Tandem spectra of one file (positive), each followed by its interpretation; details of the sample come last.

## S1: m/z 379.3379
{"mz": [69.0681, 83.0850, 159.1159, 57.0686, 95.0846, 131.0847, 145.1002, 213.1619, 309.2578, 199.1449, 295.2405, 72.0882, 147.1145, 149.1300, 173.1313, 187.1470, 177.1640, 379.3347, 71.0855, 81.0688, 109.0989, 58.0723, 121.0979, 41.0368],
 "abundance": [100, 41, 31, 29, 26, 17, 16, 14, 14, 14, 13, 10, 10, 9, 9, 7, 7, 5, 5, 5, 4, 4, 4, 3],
 "annotation": ["", "C6H11+", "C12H15+", "C4H9+", "C7H11+", "C10H11+", "C11H13+", "C16H21+", "", "", "C22H31+ (loss of C6H12)", "", "", "", "C13H17+", "C14H19+", "", "C28H43+ (precursor)", "C5H11+", "C6H9+", "", "", "", ""]}
Ion formula C28H43+; adduct and structure open. (p = 1.00). RT = 533 s.
Structure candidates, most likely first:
- Ergosterol, CC(C)C(C)C=CC(C)C1CCC2C3=CC=C4CC(O)CCC4(C)C3CCC21C as [M+H-H2O]+ 26%
- CC(C)C(C)C=CC(C)C1CCC2C3C(O)C=C4CC(O)CCC4(C)C3CCC12C as [M+H-2H2O]+ 8%
- CC1=C(C=CC2=CCCC3(C)C2CCC3C(C)C=CC(C)C(C)C)CC(O)CC1 as [M+H-H2O]+ 4%
- ergosta-7,22-diene-3beta,6beta-diol, CC(C)C(C)C=CC(C)C1CCC2C3=CC(O)C4CC(O)CCC4(C)C3CCC21C as [M+H-2H2O]+ 3%
- other 59%

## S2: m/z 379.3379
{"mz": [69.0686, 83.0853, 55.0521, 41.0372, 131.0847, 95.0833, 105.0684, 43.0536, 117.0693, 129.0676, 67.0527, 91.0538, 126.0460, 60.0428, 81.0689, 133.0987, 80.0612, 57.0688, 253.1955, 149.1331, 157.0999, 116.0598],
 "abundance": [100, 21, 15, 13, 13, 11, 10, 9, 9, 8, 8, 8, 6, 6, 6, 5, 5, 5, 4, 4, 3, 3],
 "annotation": ["C5H9+", "C6H11+", "", "", "C10H11+", "", "C8H9+", "C3H7+", "C9H9+", "", "", "C7H7+", "", "", "C6H9+", "", "", "C4H9+", "", "", "", ""]}
Ion formula C28H43+; adduct and structure open. This scan alone may not settle the call. (p = 0.98). RT = 533 s.
Structure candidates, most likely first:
- Ergosterol, CC(C)C(C)C=CC(C)C1CCC2C3=CC=C4CC(O)CCC4(C)C3CCC21C as [M+H-H2O]+ 23%
- CC(C)C(C)C=CC(C)C1CCC2C3C(O)C=C4CC(O)CCC4(C)C3CCC12C as [M+H-2H2O]+ 7%
- CC1=C(C=CC2=CCCC3(C)C2CCC3C(C)C=CC(C)C(C)C)CC(O)CC1 as [M+H-H2O]+ 4%
- ergosta-7,22-diene-3beta,6beta-diol, CC(C)C(C)C=CC(C)C1CCC2C3=CC(O)C4CC(O)CCC4(C)C3CCC21C as [M+H-2H2O]+ 3%
- other 63%

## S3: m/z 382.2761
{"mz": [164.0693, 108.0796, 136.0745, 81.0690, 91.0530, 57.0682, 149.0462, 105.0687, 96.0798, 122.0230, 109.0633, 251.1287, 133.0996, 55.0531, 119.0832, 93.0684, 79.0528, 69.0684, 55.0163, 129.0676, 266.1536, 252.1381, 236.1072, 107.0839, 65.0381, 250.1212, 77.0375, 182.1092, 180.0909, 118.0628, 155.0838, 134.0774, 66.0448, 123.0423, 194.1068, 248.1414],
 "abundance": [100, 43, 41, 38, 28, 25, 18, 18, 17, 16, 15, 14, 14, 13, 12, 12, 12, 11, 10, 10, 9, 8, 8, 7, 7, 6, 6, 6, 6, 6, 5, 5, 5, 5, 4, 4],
 "annotation": ["C9H10NO2+", "C7H10N+", "C8H10NO+", "C6H9+", "C7H7+", "", "C8H7NO2+•", "C8H9+", "C6H10N+", "C6H4NO2+", "C7H9O+", "C17H17NO+•", "C10H13+", "C4H7+", "", "C7H9+", "C6H7+", "C5H9+", "", "", "C18H20NO+", "C17H18NO+", "", "C8H11+", "C5H5+", "", "C6H5+", "", "", "", "C12H11+", "", "", "C7H7O2+", "", ""]}
Likely formula C25H35NO2 ([M+H]+, ion C25H36NO2+). (p = 0.77). RT = 533 s

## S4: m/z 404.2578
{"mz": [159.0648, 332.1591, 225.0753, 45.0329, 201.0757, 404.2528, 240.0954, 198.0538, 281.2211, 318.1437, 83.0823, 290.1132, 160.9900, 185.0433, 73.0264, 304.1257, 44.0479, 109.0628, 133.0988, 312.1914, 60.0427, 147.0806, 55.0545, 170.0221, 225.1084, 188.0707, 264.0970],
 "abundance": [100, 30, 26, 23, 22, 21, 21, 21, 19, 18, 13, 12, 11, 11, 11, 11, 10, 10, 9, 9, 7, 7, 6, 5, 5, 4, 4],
 "annotation": ["C8H10NNaO+•", "C20H23NNaO2+ (loss of C5H12)", "C12H12NNaO2+•", "C2H5O+", "C10H12NNaO2+•", "C25H35NNaO2+ (precursor)", "", "C12H8NO2+", "", "C19H21NNaO2+ (loss of C6H14)", "", "C17H17NNaO2+", "", "C9H8NNaO2+•", "", "", "", "", "", "C18H27NNaO2+ (loss of C7H8)", "", "", "C4H7+", "", "", "", "C15H15NNaO2+"]}
Likely formula C25H35NO2 ([M+Na]+, ion C25H35NNaO2+). Another ion of the same compound would help confirm this. (p = 0.72). RT = 534 s

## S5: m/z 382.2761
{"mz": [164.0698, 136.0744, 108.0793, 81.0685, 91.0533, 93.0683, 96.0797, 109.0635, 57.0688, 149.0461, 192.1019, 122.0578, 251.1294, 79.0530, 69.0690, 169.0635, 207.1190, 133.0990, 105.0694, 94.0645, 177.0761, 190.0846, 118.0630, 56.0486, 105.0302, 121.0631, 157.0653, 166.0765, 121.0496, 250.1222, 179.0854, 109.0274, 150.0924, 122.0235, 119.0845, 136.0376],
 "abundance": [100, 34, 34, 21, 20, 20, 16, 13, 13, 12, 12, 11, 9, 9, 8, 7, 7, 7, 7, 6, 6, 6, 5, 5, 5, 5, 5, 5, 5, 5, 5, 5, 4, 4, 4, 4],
 "annotation": ["C9H10NO2+", "C8H10NO+", "C7H10N+", "C6H9+", "C7H7+", "C7H9+", "C6H10N+", "C7H9O+", "C4H9+", "C8H7NO2+•", "", "", "", "C6H7+", "C5H9+", "C12H9O+", "", "", "C8H9+", "C6H8N+", "", "C11H12NO2+", "", "C3H6N+", "", "C8H9O+", "", "", "", "", "C14H11+", "C6H5O2+", "", "C6H4NO2+", "C9H11+", "C7H6NO2+"]}
Likely formula C25H35NO2 ([M+H]+, ion C25H36NO2+). (p = 0.76). RT = 535 s

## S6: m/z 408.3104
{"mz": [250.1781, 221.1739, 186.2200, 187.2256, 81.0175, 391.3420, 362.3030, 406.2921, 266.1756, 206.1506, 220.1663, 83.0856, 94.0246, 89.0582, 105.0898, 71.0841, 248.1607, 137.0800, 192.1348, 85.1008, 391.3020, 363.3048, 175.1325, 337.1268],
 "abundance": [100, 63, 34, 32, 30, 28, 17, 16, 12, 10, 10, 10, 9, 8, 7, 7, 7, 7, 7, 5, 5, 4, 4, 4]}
Small ions: 105.0898 C5H13O2+, 89.0582 C4H9O2+, 85.1008 C6H13+, 83.0856 C6H11+, 71.0841 C5H11+. Formula: undetermined. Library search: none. RT = 536 s

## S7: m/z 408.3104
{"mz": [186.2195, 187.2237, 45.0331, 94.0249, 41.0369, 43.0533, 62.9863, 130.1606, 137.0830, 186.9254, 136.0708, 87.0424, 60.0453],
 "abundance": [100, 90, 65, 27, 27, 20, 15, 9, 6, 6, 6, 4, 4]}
Small ions: 45.0331 C2H5O+, 43.0533 C3H7+. Formula: undetermined. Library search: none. RT = 536 s

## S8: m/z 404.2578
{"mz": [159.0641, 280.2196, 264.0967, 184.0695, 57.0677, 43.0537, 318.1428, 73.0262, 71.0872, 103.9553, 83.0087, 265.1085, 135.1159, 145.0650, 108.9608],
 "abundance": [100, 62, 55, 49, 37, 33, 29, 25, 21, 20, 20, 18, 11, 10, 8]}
Small ions: 135.1159 C10H15+, 43.0537 C3H7+. Tentative formulas, best first: C22H34N3O4+ (64% of fragment height). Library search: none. RT = 537 s

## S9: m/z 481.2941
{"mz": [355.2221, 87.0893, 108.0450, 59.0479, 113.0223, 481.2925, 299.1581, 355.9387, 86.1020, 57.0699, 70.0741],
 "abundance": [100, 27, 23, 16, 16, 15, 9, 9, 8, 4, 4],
 "annotation": ["", "", "", "C3H7O+", "C5H5O3+", "C28H42NaO5+ (precursor)", "C17H24NaO3+", "", "", "", ""]}
Likely formula C28H42O5 ([M+Na]+, ion C28H42NaO5+). Likely class: Prenol lipids. This scan alone may not settle the call. (p = 0.76). RT = 537 s.
Structure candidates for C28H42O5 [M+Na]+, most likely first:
- Chaxine B, CC(C)C(C)C=CC(C)C1CCC2C(=CC(=O)OC3(C)CCC(O)CC3=O)C(=O)CCC21C 16%
- other 84%

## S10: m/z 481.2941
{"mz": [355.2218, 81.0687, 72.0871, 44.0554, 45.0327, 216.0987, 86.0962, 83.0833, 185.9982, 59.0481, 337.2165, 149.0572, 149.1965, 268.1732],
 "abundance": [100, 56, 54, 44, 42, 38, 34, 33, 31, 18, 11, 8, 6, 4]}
Small ions: 86.0962 C5H12N+, 81.0687 C6H9+, 59.0481 C3H7O+, 45.0327 C2H5O+. Formula: undetermined. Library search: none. RT = 538 s

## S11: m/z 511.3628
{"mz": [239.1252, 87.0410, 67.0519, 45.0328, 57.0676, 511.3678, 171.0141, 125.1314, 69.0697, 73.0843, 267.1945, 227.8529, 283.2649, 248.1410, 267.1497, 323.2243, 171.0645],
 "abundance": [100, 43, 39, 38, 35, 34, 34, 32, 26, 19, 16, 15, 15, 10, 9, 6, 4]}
Small ions: 125.1314 C9H17+, 69.0697 C5H9+, 45.0328 C2H5O+. Formula: undetermined. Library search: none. RT = 538 s

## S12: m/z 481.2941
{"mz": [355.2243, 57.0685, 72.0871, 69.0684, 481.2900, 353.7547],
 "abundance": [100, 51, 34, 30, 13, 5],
 "annotation": ["", "C4H9+", "", "C5H9+", "C28H42NaO5+ (precursor)", ""]}
Likely formula C28H42O5 ([M+Na]+, ion C28H42NaO5+). Likely class: Prenol lipids. This scan alone may not settle the call. (p = 0.75). RT = 540 s.
Structure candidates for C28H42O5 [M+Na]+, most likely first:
- Chaxine B, CC(C)C(C)C=CC(C)C1CCC2C(=CC(=O)OC3(C)CCC(O)CC3=O)C(=O)CCC21C 16%
- other 84%

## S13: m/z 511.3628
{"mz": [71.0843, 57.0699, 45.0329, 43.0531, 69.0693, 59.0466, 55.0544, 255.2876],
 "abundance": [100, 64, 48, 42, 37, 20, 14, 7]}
Small ions: 71.0843 C5H11+, 69.0693 C5H9+, 57.0699 C4H9+, 55.0544 C4H7+, 45.0329 C2H5O+, 43.0531 C3H7+. Tentative formulas, best first: C36H47O2+ (85% of fragment height). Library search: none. RT = 540 s

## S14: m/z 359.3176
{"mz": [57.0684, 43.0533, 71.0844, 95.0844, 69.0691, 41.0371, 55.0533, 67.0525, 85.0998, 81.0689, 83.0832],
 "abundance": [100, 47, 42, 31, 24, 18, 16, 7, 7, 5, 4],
 "annotation": ["", "C3H7+", "C5H11+", "C7H11+", "C5H9+", "", "C4H7+", "", "C6H13+", "C6H9+", ""]}
Likely formula C21H42O4 ([M+H]+, ion C21H43O4+). Likely class: Glycerolipids. (p = 0.99). RT = 541 s

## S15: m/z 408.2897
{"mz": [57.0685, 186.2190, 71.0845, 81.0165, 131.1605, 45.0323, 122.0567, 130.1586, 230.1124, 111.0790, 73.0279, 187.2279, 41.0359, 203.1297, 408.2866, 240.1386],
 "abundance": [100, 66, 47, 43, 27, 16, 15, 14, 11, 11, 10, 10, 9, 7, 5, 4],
 "annotation": ["C4H9+", "", "C5H11+", "", "", "C2H5O+", "C5H9NNaO+", "C8H20N+", "C12H17NNaO2+", "C7H11O+", "C3H5O2+", "", "", "", "C25H39NNaO2+ (precursor)", ""]}
Likely formula C25H39NO2 ([M+Na]+, ion C25H39NNaO2+). Another ion of the same compound would help confirm this. (p = 0.76). RT = 541 s

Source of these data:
Organism or sample type: Aspergillus parvulus
Mass spectrometer: 6545 Q-TOF LC/MS
Study design: Screening of filamentous fungi for production of quinones (toluquinone, terreic acid, anthraquinones) on several agar and liquid media. Extracts of colonies, agar or supernatant were analysed by UHPLC-DAD-QTOF MS to see which strains and media yield the quinones.
Medium: malt extract autolysate agar (Oxoid)
Strain: IBT 22039
Setting: agar plate screening
Project: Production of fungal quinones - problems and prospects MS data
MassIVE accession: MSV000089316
